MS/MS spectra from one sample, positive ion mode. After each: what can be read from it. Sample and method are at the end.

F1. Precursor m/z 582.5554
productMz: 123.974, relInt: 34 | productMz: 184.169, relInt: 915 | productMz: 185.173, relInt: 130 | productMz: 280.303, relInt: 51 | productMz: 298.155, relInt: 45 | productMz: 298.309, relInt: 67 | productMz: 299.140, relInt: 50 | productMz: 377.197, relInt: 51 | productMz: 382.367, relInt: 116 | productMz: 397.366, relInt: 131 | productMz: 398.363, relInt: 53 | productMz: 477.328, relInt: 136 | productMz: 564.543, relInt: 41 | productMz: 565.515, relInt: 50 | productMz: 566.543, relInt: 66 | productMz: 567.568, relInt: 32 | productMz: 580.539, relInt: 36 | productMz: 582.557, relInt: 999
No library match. Ranked ion formulas (unconfirmed): C35H72N3O3+ (64% of fragment height). Elutes at 590 s.

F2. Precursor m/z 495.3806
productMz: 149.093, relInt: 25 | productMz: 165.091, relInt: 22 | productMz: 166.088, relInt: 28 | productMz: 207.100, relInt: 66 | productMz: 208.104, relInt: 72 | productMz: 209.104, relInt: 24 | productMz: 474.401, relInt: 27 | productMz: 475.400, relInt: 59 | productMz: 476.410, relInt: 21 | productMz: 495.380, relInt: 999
Tentative composition C31H52NaO3+. Elutes at 641 s.

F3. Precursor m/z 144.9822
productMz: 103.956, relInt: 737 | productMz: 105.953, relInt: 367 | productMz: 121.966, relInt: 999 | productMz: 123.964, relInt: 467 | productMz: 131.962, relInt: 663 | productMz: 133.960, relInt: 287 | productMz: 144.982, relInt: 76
Likely inorganic or metal-containing ion. Estimated probability 0.80. Elutes at 591 s.

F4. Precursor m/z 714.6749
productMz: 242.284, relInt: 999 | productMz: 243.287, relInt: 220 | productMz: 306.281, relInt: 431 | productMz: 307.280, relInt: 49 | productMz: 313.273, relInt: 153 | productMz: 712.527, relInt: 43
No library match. Ranked ion formulas (unconfirmed): C47H88NO3+ (70% of fragment height). Under C47H88NO3+: fragment formulas: 313.273 C19H37O3+, 306.281 C20H36NO+, 242.284 C16H36N+. Elutes at 613 s.

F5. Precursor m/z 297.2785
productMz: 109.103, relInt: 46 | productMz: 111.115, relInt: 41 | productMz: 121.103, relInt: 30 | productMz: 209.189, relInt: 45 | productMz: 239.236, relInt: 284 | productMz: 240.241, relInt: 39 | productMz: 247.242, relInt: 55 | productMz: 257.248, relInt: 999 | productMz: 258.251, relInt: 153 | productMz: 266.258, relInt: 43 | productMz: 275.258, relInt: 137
A weak lead: FA 18:1 methyl ester, C19H36O2, [M+H]+. Estimated probability 0.63. Elutes at 600 s.
Annotated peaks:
209.189 C14H25O+
239.236 C16H31O+
247.242 C18H31+
257.248 C16H33O2+

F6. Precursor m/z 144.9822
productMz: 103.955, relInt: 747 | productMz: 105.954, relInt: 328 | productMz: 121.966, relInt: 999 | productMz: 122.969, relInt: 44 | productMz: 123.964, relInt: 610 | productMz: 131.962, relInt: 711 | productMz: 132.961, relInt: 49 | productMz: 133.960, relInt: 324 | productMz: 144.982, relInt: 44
Likely inorganic or metal-containing ion. Estimated probability 0.80. Elutes at 610 s.

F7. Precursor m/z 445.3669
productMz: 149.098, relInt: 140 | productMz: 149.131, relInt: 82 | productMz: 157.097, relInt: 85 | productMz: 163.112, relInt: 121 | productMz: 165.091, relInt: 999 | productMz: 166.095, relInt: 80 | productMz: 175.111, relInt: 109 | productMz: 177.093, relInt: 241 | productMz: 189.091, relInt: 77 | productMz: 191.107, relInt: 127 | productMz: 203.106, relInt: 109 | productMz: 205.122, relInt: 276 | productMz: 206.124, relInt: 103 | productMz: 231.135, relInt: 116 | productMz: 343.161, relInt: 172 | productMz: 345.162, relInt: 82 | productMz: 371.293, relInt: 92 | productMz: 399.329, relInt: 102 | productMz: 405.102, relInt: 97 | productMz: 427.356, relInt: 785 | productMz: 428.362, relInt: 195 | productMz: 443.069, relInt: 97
Ion C29H49O3+, likely [M+H]+ of C29H48O3; structure open. Class: Prenol lipids. Estimated probability 0.81. Elutes at 583 s.
Ranked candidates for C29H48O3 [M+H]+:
Cc1c(C)c2c(c(C)c1O)CC(=O)C(C)(CCCC(C)CCCC(C)CCCC(C)C)O2 (0.04)
Cc1c(C)c2c(c(C)c1O)CCC(C)(CCCC(C)CCCC(C)CCCC(C)C=O)O2 (in silico) (0.03)
Cc1c(C)c2c(c(C)c1O)CCC(C)(CCCC(C)CCCC(C)CCCC1(C)CO1)O2 (in silico) (0.03)
something else (0.90)
Annotated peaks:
163.112 C11H15O+
165.091 C10H13O2+
175.111 C12H15O+
189.091 C12H13O2+
191.107 C12H15O2+
203.106 C13H15O2+
205.122 C13H17O2+
371.293 C25H39O2+
427.356 C29H47O2+

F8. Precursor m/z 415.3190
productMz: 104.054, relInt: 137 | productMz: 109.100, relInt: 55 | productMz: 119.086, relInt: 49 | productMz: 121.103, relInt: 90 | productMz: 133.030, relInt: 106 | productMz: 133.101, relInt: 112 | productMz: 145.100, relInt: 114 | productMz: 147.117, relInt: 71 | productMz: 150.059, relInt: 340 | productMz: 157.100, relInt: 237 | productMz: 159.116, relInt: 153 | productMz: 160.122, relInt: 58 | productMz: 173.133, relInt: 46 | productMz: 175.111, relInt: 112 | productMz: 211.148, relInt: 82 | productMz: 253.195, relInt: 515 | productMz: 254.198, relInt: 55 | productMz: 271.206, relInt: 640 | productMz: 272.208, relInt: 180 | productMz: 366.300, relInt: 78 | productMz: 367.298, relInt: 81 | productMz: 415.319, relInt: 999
Likely diosgenin, CC1CCC2(OC1)OC1CC3C4CC=C5CC(O)CCC5(C)C4CCC3(C)C1C2C or a close isomer (C27H42O3, [M+H]+). Estimated probability 0.73. Elutes at 578 s.
Ranked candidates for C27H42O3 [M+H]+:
diosgenin, CC1CCC2(OC1)OC1CC3C4CC=C5CC(O)CCC5(C)C4CCC3(C)C1C2C (0.42)
CC1CCC2(OC1)OC1CC3C4CC(O)C5CC=CCC5(C)C4CCC3(C)C1C2C (0.07)
Pseudodiosgenin, CC1=C(CCC(C)CO)OC2CC3C4CC=C5CC(O)CCC5(C)C4CCC3(C)C12 (0.04)
something else (0.47)
Annotated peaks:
109.100 C8H13+
119.086 C9H11+
133.101 C10H13+
145.100 C11H13+
147.117 C11H15+
157.100 C12H13+
159.116 C12H15+
173.133 C13H17+
175.111 C12H15O+
211.148 C16H19+
253.195 C19H25+
271.206 C19H27O+
367.298 C26H39O+
415.319 precursor

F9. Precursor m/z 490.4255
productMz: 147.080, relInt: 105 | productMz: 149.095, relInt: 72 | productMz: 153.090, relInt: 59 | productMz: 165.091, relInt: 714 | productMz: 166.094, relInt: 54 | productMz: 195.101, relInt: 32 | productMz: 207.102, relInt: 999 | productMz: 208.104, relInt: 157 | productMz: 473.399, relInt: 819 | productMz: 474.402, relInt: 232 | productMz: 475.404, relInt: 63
Likely alpha-TOCHOPHERYL ACETATE, CC(=O)Oc1c(C)c(C)c2c(c1C)CCC(C)(CCCC(C)CCCC(C)CCCC(C)C)O2 or a close isomer (C31H52O3, [M+NH4]+). Class: Prenol lipids. Estimated probability 0.79. Elutes at 624 s.
Ranked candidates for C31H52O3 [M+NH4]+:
alpha-TOCHOPHERYL ACETATE, CC(=O)Oc1c(C)c(C)c2c(c1C)CCC(C)(CCCC(C)CCCC(C)CCCC(C)C)O2 (0.79)
something else (0.21)
Annotated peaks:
147.080 C10H11O+
153.090 C9H13O2+
165.091 C10H13O2+
207.102 C12H15O3+
473.399 C31H53O3+

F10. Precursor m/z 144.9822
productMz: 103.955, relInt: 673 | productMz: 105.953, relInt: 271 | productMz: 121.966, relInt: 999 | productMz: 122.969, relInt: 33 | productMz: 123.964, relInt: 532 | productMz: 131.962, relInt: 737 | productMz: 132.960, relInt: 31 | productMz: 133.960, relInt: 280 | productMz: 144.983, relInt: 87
Likely inorganic or metal-containing ion. Estimated probability 0.80. Elutes at 623 s.

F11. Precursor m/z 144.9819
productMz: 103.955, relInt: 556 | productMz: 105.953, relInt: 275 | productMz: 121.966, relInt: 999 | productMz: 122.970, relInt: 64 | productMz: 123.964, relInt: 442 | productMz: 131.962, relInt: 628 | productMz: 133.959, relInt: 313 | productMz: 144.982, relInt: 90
Likely inorganic or metal-containing ion. Estimated probability 0.80. Elutes at 608 s.

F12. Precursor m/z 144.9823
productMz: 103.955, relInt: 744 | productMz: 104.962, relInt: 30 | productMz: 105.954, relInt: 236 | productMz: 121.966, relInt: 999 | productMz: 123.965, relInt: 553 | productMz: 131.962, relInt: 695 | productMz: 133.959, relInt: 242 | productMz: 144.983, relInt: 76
Likely inorganic or metal-containing ion. Estimated probability 0.80. Elutes at 615 s.

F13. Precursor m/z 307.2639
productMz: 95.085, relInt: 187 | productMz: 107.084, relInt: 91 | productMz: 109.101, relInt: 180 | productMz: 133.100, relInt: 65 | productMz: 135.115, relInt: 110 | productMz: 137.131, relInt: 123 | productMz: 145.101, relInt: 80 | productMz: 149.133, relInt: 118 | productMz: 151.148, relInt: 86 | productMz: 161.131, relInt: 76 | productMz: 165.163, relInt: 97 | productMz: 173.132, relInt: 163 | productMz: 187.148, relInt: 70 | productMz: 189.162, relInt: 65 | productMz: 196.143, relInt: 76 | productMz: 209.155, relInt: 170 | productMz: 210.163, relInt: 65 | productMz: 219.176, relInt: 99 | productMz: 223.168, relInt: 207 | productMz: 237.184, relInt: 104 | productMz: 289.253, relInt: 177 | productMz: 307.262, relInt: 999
Likely the lipid FA 20:3 (C20H34O2, [M+H]+). Elutes at 585 s.

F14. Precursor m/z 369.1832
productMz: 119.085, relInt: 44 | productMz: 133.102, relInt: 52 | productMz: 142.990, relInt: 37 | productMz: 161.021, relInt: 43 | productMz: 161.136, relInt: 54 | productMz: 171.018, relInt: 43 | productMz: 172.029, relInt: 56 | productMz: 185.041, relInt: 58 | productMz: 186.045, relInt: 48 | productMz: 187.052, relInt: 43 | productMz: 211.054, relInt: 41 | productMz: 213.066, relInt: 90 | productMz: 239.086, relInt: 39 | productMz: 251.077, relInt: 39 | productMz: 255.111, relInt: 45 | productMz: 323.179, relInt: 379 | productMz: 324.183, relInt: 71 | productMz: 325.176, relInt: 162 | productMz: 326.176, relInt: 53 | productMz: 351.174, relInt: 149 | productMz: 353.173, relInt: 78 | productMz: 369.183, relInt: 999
Tentative composition C21H25N2O4+. This scan alone may not settle the call. Elutes at 588 s.

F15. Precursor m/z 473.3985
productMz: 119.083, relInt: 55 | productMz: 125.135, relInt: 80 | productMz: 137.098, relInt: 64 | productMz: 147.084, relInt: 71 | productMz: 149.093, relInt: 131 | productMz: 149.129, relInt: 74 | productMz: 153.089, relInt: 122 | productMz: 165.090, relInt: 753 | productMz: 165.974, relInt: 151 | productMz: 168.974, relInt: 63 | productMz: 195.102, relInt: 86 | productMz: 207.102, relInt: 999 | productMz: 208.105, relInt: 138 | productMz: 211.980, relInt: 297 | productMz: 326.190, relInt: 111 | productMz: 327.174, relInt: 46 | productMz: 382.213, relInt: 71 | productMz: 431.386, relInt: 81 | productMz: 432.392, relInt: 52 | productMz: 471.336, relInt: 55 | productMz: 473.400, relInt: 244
Tentatively alpha-TOCHOPHERYL ACETATE, CC(=O)Oc1c(C)c(C)c2c(c1C)CCC(C)(CCCC(C)CCCC(C)CCCC(C)C)O2 or a related isomer (C31H52O3, [M+H]+). This scan alone may not settle the call. Estimated probability 0.51. Elutes at 579 s.
Ranked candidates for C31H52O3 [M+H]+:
alpha-TOCHOPHERYL ACETATE, CC(=O)Oc1c(C)c(C)c2c(c1C)CCC(C)(CCCC(C)CCCC(C)CCCC(C)C)O2 (0.51)
CC(=O)Oc1c(C)c(C)c2c(c1C)CCC(C)(CCCCC(C)CCCC(C)CCC(C)C)O2 (0.15)
CCC(CCCC(C)CCCC(C)C)CCC1(C)CCc2c(C)c(OC(C)=O)c(C)c(C)c2O1 (0.04)
CCC(C)CCCC(C)CCCC(C)CCC1(C)CCc2c(C)c(OC(C)=O)c(C)c(C)c2O1 (0.03)
something else (0.27)
Annotated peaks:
165.090 C10H13O2+
195.102 C11H15O3+
207.102 C12H15O3+
431.386 C29H51O2+
473.400 precursor

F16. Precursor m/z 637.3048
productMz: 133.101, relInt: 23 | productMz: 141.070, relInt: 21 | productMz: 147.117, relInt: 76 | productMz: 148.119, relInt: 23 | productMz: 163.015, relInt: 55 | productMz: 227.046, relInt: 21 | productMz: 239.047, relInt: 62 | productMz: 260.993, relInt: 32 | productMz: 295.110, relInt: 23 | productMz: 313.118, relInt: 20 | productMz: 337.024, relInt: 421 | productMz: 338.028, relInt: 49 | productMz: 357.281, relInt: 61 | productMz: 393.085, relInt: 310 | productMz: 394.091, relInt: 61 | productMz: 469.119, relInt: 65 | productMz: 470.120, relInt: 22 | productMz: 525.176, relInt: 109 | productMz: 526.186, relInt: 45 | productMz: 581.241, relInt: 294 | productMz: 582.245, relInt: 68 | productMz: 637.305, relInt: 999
Tentative composition C33H51O8P2+. Estimated probability 0.58. Elutes at 586 s.
Annotated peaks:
133.101 C10H13+
141.070 C11H9+
147.117 C11H15+
163.015 C5H8O4P+
227.046 C10H12O4P+
239.047 C11H12O4P+
260.993 C5H11O8P2+
295.110 C15H20O4P+
313.118 C15H22O5P+
393.085 C15H23O8P2+
469.119 C21H27O8P2+
526.186 C25H36O8P2+•
581.241 C29H43O8P2+
637.305 precursor

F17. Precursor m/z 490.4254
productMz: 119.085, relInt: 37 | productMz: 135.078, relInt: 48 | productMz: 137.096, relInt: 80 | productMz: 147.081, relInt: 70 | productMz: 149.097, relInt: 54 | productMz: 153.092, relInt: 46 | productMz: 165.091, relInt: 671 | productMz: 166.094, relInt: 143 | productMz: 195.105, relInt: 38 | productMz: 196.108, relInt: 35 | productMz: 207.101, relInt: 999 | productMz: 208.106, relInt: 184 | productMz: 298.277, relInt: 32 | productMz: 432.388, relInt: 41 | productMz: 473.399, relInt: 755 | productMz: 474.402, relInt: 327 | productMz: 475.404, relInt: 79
Likely alpha-TOCHOPHERYL ACETATE, CC(=O)Oc1c(C)c(C)c2c(c1C)CCC(C)(CCCC(C)CCCC(C)CCCC(C)C)O2 or a close isomer (C31H52O3, [M+NH4]+). Class: Prenol lipids. Estimated probability 0.79. Elutes at 595 s.
Ranked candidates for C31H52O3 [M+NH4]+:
alpha-TOCHOPHERYL ACETATE, CC(=O)Oc1c(C)c(C)c2c(c1C)CCC(C)(CCCC(C)CCCC(C)CCCC(C)C)O2 (0.79)
something else (0.21)
Annotated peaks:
137.096 C9H13O+
147.081 C10H11O+
149.097 C10H13O+
165.091 C10H13O2+
207.101 C12H15O3+
473.399 C31H53O3+

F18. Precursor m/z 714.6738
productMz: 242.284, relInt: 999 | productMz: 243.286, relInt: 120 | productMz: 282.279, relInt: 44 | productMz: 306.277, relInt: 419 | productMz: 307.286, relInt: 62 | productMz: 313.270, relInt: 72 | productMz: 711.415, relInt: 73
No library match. Ranked ion formulas (unconfirmed): C47H88NO3+ (70% of fragment height). Under C47H88NO3+: peaks explained: 306.277 C20H36NO+, 282.279 C18H36NO+, 242.284 C16H36N+. Elutes at 622 s.

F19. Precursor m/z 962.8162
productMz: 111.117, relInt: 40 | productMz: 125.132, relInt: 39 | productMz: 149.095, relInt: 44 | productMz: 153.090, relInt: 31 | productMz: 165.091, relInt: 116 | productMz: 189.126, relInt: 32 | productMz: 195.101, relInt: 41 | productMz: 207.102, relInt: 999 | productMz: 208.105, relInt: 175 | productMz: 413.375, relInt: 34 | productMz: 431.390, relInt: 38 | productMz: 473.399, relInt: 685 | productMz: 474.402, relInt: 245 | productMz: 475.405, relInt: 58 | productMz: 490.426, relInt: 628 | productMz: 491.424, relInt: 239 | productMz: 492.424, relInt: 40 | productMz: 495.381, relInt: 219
Tentatively alpha-TOCHOPHERYL ACETATE, CC(=O)Oc1c(C)c(C)c2c(c1C)CCC(C)(CCCC(C)CCCC(C)CCCC(C)C)O2 or a related isomer (C31H52O3, [2M+NH4]+). This ion alone may not settle the call. Estimated probability 0.55. Elutes at 604 s.
Annotated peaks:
111.117 C8H15+
165.091 C10H13O2+
195.101 C11H15O3+
207.102 C12H15O3+
473.399 C31H53O3+
490.426 C31H56NO3+
491.424 C35H55O+
492.424 C27H58NO6+
495.381 C33H51O3+

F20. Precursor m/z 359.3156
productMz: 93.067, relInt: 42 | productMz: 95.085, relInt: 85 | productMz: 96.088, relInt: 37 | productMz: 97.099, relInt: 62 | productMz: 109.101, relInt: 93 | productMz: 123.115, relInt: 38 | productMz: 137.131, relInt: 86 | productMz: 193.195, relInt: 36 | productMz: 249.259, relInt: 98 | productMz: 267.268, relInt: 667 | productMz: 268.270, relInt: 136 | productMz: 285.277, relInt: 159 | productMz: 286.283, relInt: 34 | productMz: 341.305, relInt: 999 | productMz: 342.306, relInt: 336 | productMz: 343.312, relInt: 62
Likely the lipid MG 18:0 (C21H42O4, [M+H]+). Estimated probability 0.75. Elutes at 616 s.
Annotated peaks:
95.085 C7H11+
109.101 C8H13+
249.259 C18H33+
267.268 C18H35O+
285.277 C18H37O2+
341.305 C21H41O3+

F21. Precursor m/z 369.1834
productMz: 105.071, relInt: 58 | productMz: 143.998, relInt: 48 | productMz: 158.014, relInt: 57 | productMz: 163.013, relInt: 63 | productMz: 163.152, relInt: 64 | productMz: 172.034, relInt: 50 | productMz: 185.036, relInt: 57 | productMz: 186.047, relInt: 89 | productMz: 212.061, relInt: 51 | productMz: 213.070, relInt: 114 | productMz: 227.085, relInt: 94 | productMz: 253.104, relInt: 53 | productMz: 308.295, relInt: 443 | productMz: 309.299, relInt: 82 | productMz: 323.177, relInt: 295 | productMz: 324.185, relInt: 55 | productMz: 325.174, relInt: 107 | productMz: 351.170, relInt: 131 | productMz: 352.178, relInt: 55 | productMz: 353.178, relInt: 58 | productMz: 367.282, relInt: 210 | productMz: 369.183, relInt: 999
Tentative composition C21H25N2O4+. This scan alone may not settle the call. Elutes at 585 s.

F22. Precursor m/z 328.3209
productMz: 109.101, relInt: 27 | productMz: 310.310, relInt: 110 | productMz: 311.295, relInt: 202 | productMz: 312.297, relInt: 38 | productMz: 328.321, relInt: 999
Ion C20H42NO2+, likely [M+H]+ of C20H41NO2; structure open. Estimated probability 0.96. Elutes at 577 s.
Ranked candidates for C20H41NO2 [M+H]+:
NAE 18:0, CCCCCCCCCCCCCCCCCC(=O)NCCO (0.30)
something else (0.70)
Annotated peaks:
109.101 C8H13+
310.310 C20H40NO+
311.295 C20H39O2+
328.321 precursor

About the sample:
Organism: Homo sapiens
MS platform: maXis
Study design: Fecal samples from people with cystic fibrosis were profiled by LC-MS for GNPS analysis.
Material: feces
Clinical group: cystic fibrosis
Data set: CF Fecal study
Repository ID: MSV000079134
